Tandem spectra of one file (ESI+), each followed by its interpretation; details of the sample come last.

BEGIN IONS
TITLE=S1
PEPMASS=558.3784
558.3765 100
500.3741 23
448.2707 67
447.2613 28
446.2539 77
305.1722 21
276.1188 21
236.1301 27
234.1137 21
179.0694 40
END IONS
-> Not annotated. Retention time: 9.7 min.

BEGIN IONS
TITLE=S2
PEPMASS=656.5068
601.4426 8
549.3418 12
546.3794 14
544.3636 10
243.0899 17
226.0774 13
225.0770 100 C11H13O5+
207.0665 29 C11H11O4+
189.0560 8 C11H9O3+
161.0621 9
END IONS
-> Tentative composition C37H70NO8+. This spectrum alone may not be enough to confirm it. Confidence 0.61. Retention time: 11.4 min.

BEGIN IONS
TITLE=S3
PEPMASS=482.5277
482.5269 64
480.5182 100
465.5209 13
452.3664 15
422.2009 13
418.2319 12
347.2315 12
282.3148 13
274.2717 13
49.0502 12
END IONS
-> Tentative formulas, best first: C32H68NO+ (score 0.20, explains 23%). Retention time: 11.2 min.

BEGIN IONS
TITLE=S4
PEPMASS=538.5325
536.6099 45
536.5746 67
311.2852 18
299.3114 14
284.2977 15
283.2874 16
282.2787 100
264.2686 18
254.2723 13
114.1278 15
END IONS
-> Fragments with one fitting formula: 114.1278 C7H16N+. Retention time: 11.6 min.

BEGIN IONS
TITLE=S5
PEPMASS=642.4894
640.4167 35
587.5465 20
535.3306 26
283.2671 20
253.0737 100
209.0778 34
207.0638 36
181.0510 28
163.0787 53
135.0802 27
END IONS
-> Unassigned. Retention time: 11.0 min.

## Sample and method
Species named by the depositors: Homo sapiens
Mass spectrometer: maXis
Preparation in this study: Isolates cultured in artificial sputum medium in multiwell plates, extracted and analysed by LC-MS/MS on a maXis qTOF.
Medium: artificial sputum medium
Material: culture
Title: CF Strains ASM Media
Tags: Cystic Fibrosis, isolates, pathogen
